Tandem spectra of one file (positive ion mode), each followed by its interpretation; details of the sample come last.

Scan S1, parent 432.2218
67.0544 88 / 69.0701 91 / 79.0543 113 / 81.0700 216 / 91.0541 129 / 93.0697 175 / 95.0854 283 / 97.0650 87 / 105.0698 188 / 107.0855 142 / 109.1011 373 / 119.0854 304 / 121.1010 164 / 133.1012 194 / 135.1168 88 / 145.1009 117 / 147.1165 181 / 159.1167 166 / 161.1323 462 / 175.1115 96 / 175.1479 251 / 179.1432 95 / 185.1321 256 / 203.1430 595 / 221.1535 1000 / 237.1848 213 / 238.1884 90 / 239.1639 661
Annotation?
C20H34NO9+; most likely C20H30O9 as [M+NH4]+. No structure assigned. (p = 0.81). RT = 240 s.
Fragment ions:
67.0544: C5H7+
69.0701: C5H9+
79.0543: C6H7+
81.0700: C6H9+
91.0541: C7H7+
93.0697: C7H9+
95.0854: C7H11+
97.0650: C6H9O+
105.0698: C8H9+
107.0855: C8H11+
109.1011: C8H13+
119.0854: C9H11+
121.1010: C9H13+
133.1012: C10H13+
135.1168: C10H15+
145.1009: C11H13+
147.1165: C11H15+
159.1167: C12H15+
161.1323: C12H17+
175.1115: C12H15O+
175.1479: C13H19+
179.1432: C12H19O+
185.1321: C14H17+
203.1430: C14H19O+
221.1535: C14H21O2+
237.1848: C15H25O2+
239.1639: C14H23O3+

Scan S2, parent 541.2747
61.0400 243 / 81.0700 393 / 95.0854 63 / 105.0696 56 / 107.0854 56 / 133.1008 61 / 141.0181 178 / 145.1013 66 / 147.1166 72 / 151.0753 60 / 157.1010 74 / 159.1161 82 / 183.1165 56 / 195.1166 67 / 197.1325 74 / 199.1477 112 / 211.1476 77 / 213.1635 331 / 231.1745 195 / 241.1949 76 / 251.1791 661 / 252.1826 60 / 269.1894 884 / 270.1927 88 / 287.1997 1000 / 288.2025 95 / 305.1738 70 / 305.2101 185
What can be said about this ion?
Ranked ion formulas (unconfirmed): C26H41N2O10+ (97% of fragment height). Low-mass fragments fit 159.1161 C12H15+, 157.1010 C12H13+, 147.1166 C11H15+, 145.1013 C11H13+, 133.1008 C10H13+, 107.0854 C8H11+, 105.0696 C8H9+, 95.0854 C7H11+, 81.0700 C6H9+. RT = 241 s

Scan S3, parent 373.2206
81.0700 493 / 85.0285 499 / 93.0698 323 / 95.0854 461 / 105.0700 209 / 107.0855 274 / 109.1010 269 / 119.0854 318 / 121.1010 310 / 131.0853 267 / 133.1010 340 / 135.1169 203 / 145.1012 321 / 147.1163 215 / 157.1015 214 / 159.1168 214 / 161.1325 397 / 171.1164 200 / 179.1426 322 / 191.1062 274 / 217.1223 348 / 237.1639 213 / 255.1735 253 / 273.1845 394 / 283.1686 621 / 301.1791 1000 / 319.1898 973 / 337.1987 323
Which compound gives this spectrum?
Ranked ion formulas (unconfirmed): C19H33O7+ (91% of fragment height). Precursor loses 2 H2O to 337.1987, 3 H2O to 319.1898. Low-mass fragments fit 171.1164 C13H15+, 161.1325 C12H17+, 159.1168 C12H15+, 157.1015 C12H13+, 147.1163 C11H15+, 145.1012 C11H13+, 135.1169 C10H15+, 133.1010 C10H13+, 131.0853 C10H11+, 121.1010 C9H13+, 119.0854 C9H11+, 109.1010 C8H13+, 107.0855 C8H11+, 105.0700 C8H9+, 95.0854 C7H11+, 93.0698 C7H9+, 85.0285 C4H5O2+, 81.0700 C6H9+. RT = 241 s

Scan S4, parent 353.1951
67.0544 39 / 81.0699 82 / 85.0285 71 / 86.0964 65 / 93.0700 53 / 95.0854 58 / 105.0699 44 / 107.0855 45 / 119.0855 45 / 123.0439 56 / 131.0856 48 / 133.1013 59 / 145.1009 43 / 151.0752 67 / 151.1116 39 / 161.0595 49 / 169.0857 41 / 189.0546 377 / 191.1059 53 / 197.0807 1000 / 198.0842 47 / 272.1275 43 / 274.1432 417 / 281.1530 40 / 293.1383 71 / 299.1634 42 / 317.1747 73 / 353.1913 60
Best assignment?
C19H29O6+; most likely C19H28O6 as [M+H]+. No structure assigned. (p = 0.79). RT = 242 s.
Ranked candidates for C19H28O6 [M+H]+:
COC1=C(OC)C(=O)C(CCCCCCCCCC(=O)O)=C(C)C1=O, p=0.08
COc1c(O)c(C)c(CC=C(C)CCCC(C)C(=O)O)c(O)c1OC (in silico), p=0.03
something else, p=0.89
Fragment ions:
81.0699: C6H9+
85.0285: C4H5O2+
93.0700: C7H9+
95.0854: C7H11+
105.0699: C8H9+
107.0855: C8H11+
119.0855: C9H11+
123.0439: C7H7O2+
131.0856: C10H11+
133.1013: C10H13+
145.1009: C11H13+
151.0752: C9H11O2+
161.0595: C10H9O2+
169.0857: C9H13O3+
189.0546: C11H9O3+
191.1059: C12H15O2+
197.0807: C10H13O4+
281.1530: C19H21O2+ loss of H8O4
293.1383: C16H21O5+ loss of C3H8O
299.1634: C19H23O3+ loss of 3 H2O
317.1747: C19H25O4+ loss of 2 H2O

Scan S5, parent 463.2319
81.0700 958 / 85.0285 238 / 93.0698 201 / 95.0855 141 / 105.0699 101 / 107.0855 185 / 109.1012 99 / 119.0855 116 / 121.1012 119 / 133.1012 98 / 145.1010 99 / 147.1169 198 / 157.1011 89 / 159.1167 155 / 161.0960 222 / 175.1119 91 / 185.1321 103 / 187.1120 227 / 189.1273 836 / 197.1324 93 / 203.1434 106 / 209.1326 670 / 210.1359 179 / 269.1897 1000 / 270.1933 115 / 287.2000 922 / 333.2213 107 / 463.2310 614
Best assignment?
C25H35O8+; most likely C25H34O8 as [M+H]+. No structure assigned. (p = 0.75). RT = 242 s.
Ranked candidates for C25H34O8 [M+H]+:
6-dehydrotestosterone 17-glucosiduronic acid, CC12CCC(=O)C=C1C=CC1C2CCC2(C)C(OC3OC(C(=O)O)C(O)C(O)C3O)CCC12, p=0.07
CC12CCC3C(CC=C4C=C(OC5OC(C(=O)O)C(O)C(O)C5O)CCC43C)C1CCC2=O, p=0.05
something else, p=0.88
Fragment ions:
81.0700: C6H9+
85.0285: C4H5O2+
93.0698: C7H9+
95.0855: C7H11+
105.0699: C8H9+
107.0855: C8H11+
109.1012: C8H13+
119.0855: C9H11+
121.1012: C9H13+
133.1012: C10H13+
145.1010: C11H13+
147.1169: C11H15+
157.1011: C12H13+
159.1167: C12H15+
161.0960: C11H13O+
175.1119: C12H15O+
185.1321: C14H17+
187.1120: C13H15O+
189.1273: C13H17O+
197.1324: C15H17+
203.1434: C14H19O+
209.1326: C16H17+
269.1897: C19H25O+
287.2000: C19H27O2+
333.2213: C24H29O+
463.2310: C25H35O8+ precursor

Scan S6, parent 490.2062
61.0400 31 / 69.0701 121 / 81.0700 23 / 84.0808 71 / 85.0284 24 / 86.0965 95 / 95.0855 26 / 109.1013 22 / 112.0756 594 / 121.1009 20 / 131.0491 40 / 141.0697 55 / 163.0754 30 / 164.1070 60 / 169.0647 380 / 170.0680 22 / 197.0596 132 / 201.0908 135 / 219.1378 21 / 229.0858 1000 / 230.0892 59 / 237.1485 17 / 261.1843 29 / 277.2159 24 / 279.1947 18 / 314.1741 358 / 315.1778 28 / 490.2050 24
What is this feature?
C25H32NO9+; most likely C25H31NO9 as [M+H]+. No structure assigned. (p = 0.88). RT = 243 s.
Ranked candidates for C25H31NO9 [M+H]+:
COc1cc(C=CC=CC=CC(=O)N2CCCCC2)ccc1OC1OC(C(=O)O)C(O)C(O)C1O (in silico), p=0.15
something else, p=0.85
Fragment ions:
69.0701: C5H9+
84.0808: C5H10N+
86.0965: C5H12N+
112.0756: C6H10NO+
131.0491: C9H7O+
141.0697: C11H9+
164.1070: C10H14NO+
169.0647: C12H9O+
197.0596: C13H9O2+
201.0908: C13H13O2+
229.0858: C14H13O3+
314.1741: C19H24NO3+
490.2050: C25H32NO9+ precursor

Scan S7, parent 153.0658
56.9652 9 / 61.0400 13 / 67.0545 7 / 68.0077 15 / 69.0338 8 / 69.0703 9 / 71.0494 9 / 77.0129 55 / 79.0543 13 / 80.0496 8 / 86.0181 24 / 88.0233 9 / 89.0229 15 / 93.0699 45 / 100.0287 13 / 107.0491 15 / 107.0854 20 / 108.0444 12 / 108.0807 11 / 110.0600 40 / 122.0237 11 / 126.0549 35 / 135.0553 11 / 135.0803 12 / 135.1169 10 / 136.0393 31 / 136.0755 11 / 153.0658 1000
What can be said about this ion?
Likely N1-Methyl-2-pyridone-5-carboxamide, Cn1cc(C(N)=O)ccc1=O (C7H8N2O2, [M+H]+). (p = 0.83). RT = 243 s.
Ranked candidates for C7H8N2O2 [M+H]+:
N1-Methyl-2-pyridone-5-carboxamide, Cn1cc(C(N)=O)ccc1=O, p=0.83
something else, p=0.17
Fragment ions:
67.0545: C5H7+ loss of C2H2N2O2
69.0338: C4H5O+ loss of C3H4N2O
69.0703: C5H9+ loss of C2N2O2
71.0494: C4H7O+ loss of C3H2N2O
77.0129: C4HN2+ loss of C3H8O2
79.0543: C6H7+ loss of CH2N2O2
80.0496: C5H6N+ loss of C2H3NO2
108.0444: C6H6NO+ loss of CH3NO
110.0600: C6H8NO+ loss of HNCO
122.0237: C6H4NO2+ loss of CH5N
126.0549: C6H8NO2+ loss of HCN
135.0553: C7H7N2O+ loss of H2O
136.0393: C7H6NO2+ loss of NH3
153.0658: C7H9N2O2+ precursor

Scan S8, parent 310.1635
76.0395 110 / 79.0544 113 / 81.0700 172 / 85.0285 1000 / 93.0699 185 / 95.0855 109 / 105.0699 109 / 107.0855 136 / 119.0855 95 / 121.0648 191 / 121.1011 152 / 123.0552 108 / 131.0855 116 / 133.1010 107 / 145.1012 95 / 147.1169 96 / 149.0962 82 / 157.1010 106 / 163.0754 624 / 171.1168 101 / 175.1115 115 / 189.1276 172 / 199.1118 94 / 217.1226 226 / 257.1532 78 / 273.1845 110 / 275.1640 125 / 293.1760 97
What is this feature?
Best ion formula, uncertain: C16H24NO5+. A better scan would help confirm this. (p = 0.87). RT = 244 s.
Fragment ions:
76.0395: C2H6NO2+
79.0544: C6H7+
81.0700: C6H9+
85.0285: C4H5O2+
93.0699: C7H9+
95.0855: C7H11+
105.0699: C8H9+
107.0855: C8H11+
119.0855: C9H11+
121.0648: C8H9O+
121.1011: C9H13+
131.0855: C10H11+
133.1010: C10H13+
145.1012: C11H13+
147.1169: C11H15+
149.0962: C10H13O+
157.1010: C12H13+
163.0754: C10H11O2+
171.1168: C13H15+
175.1115: C12H15O+
189.1276: C13H17O+
199.1118: C14H15O+
217.1226: C14H17O2+ loss of C2H7NO3

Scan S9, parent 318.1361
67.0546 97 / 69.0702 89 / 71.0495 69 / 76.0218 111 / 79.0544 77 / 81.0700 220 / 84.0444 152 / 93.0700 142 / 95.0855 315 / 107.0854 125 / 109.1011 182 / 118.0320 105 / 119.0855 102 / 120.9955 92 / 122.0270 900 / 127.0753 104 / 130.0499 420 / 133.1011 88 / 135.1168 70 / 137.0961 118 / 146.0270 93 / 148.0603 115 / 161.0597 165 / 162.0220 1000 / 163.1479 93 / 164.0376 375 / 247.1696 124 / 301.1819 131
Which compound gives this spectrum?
Best ion formula, uncertain: C14H24NO5S+. (p = 0.53). RT = 245 s.
Fragment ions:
67.0546: C5H7+
69.0702: C5H9+
71.0495: C4H7O+
76.0218: C2H6NS+
79.0544: C6H7+
81.0700: C6H9+
84.0444: C4H6NO+
93.0700: C7H9+
95.0855: C7H11+
107.0854: C8H11+
109.1011: C8H13+
118.0320: C4H8NOS+
119.0855: C9H11+
120.9955: C3H5O3S+
122.0270: C3H8NO2S+
127.0753: C7H11O2+
130.0499: C5H8NO3+
133.1011: C10H13+
135.1168: C10H15+
137.0961: C9H13O+
146.0270: C5H8NO2S+
148.0603: C5H10NO4+
161.0597: C10H9O2+
162.0220: C5H8NO3S+
163.1479: C12H19+
164.0376: C5H10NO3S+

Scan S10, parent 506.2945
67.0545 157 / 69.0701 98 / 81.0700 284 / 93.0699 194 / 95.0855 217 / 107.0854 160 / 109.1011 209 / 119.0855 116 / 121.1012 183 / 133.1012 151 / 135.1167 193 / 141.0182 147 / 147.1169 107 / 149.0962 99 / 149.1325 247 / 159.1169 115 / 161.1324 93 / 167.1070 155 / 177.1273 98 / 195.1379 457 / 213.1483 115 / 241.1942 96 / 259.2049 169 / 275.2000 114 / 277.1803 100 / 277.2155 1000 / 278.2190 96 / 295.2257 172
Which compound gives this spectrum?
C24H44NO10+; most likely C24H40O10 as [M+NH4]+. No structure assigned. A better scan would help confirm this. (p = 0.86). RT = 245 s.
Fragment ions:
67.0545: C5H7+
69.0701: C5H9+
81.0700: C6H9+
93.0699: C7H9+
95.0855: C7H11+
107.0854: C8H11+
109.1011: C8H13+
119.0855: C9H11+
121.1012: C9H13+
133.1012: C10H13+
135.1167: C10H15+
141.0182: C6H5O4+
147.1169: C11H15+
149.0962: C10H13O+
149.1325: C11H17+
159.1169: C12H15+
161.1324: C12H17+
167.1070: C10H15O2+
177.1273: C12H17O+
195.1379: C12H19O2+
213.1483: C12H21O3+
241.1942: C18H25+
259.2049: C18H27O+
275.2000: C18H27O2+
277.1803: C17H25O3+
277.2155: C18H29O2+
295.2257: C18H31O3+

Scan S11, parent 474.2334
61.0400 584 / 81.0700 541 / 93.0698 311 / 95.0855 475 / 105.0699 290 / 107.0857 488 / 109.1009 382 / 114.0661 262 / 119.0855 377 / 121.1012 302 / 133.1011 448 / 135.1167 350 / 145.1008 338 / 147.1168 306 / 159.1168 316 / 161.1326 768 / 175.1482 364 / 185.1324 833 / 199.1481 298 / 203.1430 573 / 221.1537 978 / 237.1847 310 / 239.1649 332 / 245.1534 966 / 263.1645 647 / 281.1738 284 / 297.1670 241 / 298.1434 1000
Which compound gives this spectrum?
C22H36NO10+; most likely C22H32O10 as [M+NH4]+. No structure assigned. (p = 0.91). RT = 246 s.
Fragment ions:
81.0700: C6H9+
93.0698: C7H9+
95.0855: C7H11+
105.0699: C8H9+
107.0857: C8H11+
109.1009: C8H13+
119.0855: C9H11+
121.1012: C9H13+
133.1011: C10H13+
135.1167: C10H15+
145.1008: C11H13+
147.1168: C11H15+
159.1168: C12H15+
161.1326: C12H17+
175.1482: C13H19+
185.1324: C14H17+
199.1481: C15H19+
203.1430: C14H19O+
221.1537: C14H21O2+
237.1847: C15H25O2+
239.1649: C14H23O3+
245.1534: C16H21O2+
263.1645: C16H23O3+
281.1738: C16H25O4+

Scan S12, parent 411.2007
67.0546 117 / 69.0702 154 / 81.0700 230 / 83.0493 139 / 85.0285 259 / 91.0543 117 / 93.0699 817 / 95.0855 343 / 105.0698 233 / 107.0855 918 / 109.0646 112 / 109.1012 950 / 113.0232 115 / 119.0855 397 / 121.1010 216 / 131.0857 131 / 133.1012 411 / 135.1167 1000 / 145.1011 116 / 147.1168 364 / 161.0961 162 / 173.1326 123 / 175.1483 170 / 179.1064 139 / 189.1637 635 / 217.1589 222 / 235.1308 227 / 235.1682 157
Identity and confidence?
Best ion formula, uncertain: C21H31O8+. (p = 0.81). RT = 246 s.
Fragment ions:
67.0546: C5H7+
69.0702: C5H9+
81.0700: C6H9+
83.0493: C5H7O+
85.0285: C4H5O2+
91.0543: C7H7+
93.0699: C7H9+
95.0855: C7H11+
105.0698: C8H9+
107.0855: C8H11+
109.0646: C7H9O+
109.1012: C8H13+
113.0232: C5H5O3+
119.0855: C9H11+
121.1010: C9H13+
131.0857: C10H11+
133.1012: C10H13+
135.1167: C10H15+
145.1011: C11H13+
147.1168: C11H15+
161.0961: C11H13O+
173.1326: C13H17+
175.1483: C13H19+
179.1064: C11H15O2+
189.1637: C14H21+
217.1589: C15H21O+
235.1682: C15H23O2+

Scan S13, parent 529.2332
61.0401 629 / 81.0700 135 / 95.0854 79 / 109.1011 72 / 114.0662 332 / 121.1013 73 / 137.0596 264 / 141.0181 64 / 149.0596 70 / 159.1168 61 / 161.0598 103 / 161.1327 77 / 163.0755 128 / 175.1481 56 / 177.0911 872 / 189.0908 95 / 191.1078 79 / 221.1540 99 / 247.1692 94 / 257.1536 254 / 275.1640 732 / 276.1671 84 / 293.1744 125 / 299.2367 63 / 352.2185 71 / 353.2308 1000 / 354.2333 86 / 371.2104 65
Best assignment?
Low-mass fragments fit 161.1327 C12H17+, 159.1168 C12H15+, 121.1013 C9H13+, 109.1011 C8H13+, 95.0854 C7H11+, 81.0700 C6H9+. RT = 247 s

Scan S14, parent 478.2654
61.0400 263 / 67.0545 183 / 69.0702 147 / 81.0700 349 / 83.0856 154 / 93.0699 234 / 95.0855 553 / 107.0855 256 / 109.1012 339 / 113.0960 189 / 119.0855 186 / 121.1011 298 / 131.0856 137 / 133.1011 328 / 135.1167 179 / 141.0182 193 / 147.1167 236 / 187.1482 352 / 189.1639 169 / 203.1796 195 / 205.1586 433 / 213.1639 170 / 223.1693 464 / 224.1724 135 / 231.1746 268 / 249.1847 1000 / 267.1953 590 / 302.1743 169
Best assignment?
Ranked ion formulas (unconfirmed): C22H40NO10+ (96% of fragment height). Top candidate: [M+NH4]+ of C22H36O10. If C22H40NO10+: peaks explained: 267.1953 C16H27O3+, 249.1847 C16H25O2+, 231.1746 C16H23O+, 223.1693 C14H23O2+, 213.1639 C16H21+, 205.1586 C14H21O+, 203.1796 C15H23+, 189.1639 C14H21+, 187.1482 C14H19+, 147.1167 C11H15+, 141.0182 C6H5O4+, 135.1167 C10H15+, 133.1011 C10H13+, 131.0856 C10H11+, 121.1011 C9H13+, 119.0855 C9H11+, 113.0960 C7H13O+, 109.1012 C8H13+, 107.0855 C8H11+, 95.0855 C7H11+, 93.0699 C7H9+, 83.0856 C6H11+, 81.0700 C6H9+, 69.0702 C5H9+, 67.0545 C5H7+. RT = 247 s

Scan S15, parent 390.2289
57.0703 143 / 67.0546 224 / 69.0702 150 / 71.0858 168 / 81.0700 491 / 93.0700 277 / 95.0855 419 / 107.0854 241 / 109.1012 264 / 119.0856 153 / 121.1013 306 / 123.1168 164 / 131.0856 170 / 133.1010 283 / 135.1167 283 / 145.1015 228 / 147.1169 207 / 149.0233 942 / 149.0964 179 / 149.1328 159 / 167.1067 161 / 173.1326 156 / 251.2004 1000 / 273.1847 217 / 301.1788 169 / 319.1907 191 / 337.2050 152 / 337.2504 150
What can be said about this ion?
Ranked ion formulas (unconfirmed): C22H32NO5+ (100% of fragment height). Low-mass fragments fit 173.1326 C13H17+, 149.1328 C11H17+, 149.0964 C10H13O+, 147.1169 C11H15+, 145.1015 C11H13+, 135.1167 C10H15+, 133.1010 C10H13+, 131.0856 C10H11+, 123.1168 C9H15+, 121.1013 C9H13+, 119.0856 C9H11+, 109.1012 C8H13+, 107.0854 C8H11+, 95.0855 C7H11+, 93.0700 C7H9+, 81.0700 C6H9+, 71.0858 C5H11+, 69.0702 C5H9+, 67.0546 C5H7+, 57.0703 C4H9+. RT = 249 s

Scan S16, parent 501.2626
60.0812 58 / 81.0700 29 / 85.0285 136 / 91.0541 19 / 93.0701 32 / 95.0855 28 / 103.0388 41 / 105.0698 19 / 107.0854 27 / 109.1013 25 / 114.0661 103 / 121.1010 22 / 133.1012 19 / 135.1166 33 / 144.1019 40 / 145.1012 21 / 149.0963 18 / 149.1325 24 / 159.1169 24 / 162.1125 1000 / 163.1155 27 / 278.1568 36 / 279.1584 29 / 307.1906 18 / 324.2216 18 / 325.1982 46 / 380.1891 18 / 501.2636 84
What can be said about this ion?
Ranked ion formulas (unconfirmed): C24H41N2O7S+ (93% of fragment height). Low-mass fragments fit 114.0661 C4H8N3O+, 85.0285 C4H5O2+, 60.0812 C3H10N+. RT = 249 s

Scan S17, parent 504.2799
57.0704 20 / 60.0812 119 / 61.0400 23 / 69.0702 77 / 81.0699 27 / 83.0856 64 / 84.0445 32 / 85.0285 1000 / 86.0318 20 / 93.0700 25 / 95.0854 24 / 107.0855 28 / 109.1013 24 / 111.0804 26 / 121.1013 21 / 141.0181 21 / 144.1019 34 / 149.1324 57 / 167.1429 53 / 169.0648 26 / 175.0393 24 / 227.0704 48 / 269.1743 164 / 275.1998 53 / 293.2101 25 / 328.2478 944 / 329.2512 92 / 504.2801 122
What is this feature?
Best ion formula, uncertain: C24H42NO10+. A better scan would help confirm this. (p = 0.79). RT = 250 s.
Fragment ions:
60.0812: C3H10N+
69.0702: C5H9+
83.0856: C6H11+
85.0285: C4H5O2+
149.1324: C11H17+
167.1429: C11H19O+
227.0704: C14H11O3+
269.1743: C15H25O4+
275.1998: C18H27O2+
328.2478: C18H34NO4+
504.2801: C24H42NO10+ precursor

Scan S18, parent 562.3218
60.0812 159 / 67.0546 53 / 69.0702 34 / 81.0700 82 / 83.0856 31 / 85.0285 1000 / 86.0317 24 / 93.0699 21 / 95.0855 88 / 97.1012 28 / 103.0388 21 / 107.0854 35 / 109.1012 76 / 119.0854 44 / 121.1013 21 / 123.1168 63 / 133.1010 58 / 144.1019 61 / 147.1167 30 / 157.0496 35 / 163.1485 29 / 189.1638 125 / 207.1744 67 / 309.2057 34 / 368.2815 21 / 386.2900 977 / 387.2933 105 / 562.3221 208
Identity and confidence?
C27H48NO11+; most likely C27H47NO11 as [M+H]+. No structure assigned. (p = 0.81). RT = 250 s.
Fragment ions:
60.0812: C3H10N+
67.0546: C5H7+
81.0700: C6H9+
85.0285: C4H5O2+
95.0855: C7H11+
109.1012: C8H13+
119.0854: C9H11+
123.1168: C9H15+
133.1010: C10H13+
144.1019: C7H14NO2+
189.1638: C14H21+
207.1744: C14H23O+
386.2900: C21H40NO5+
562.3221: C27H48NO11+ precursor

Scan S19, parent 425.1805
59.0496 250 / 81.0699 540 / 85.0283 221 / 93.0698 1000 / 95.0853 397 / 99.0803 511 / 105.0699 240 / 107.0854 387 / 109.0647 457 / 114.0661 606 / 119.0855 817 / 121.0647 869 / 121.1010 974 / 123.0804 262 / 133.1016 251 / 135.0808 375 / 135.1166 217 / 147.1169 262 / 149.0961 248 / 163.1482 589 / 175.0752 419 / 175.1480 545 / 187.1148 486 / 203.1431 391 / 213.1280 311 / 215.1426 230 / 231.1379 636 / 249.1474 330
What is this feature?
Best ion formula, uncertain: C21H29O9+. (p = 0.89). RT = 251 s.
Fragment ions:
59.0496: C3H7O+
81.0699: C6H9+
85.0283: C4H5O2+
93.0698: C7H9+
95.0853: C7H11+
99.0803: C6H11O+
105.0699: C8H9+
107.0854: C8H11+
109.0647: C7H9O+
119.0855: C9H11+
121.0647: C8H9O+
121.1010: C9H13+
123.0804: C8H11O+
133.1016: C10H13+
135.0808: C9H11O+
135.1166: C10H15+
147.1169: C11H15+
149.0961: C10H13O+
163.1482: C12H19+
175.0752: C11H11O2+
175.1480: C13H19+
203.1431: C14H19O+
213.1280: C15H17O+
215.1426: C15H19O+
231.1379: C15H19O2+
249.1474: C15H21O3+

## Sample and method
Organism: Homo sapiens
Mass spectrometer: Q Exactive
Study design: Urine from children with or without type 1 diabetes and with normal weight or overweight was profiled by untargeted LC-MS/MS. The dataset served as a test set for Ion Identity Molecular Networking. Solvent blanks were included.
Method: C18 RP-UHPLC, positive mode, Q Exactive
Material: urine
Project: IIN - Seed Urine Data
Keywords: Urine, Diabetes, Human
MassIVE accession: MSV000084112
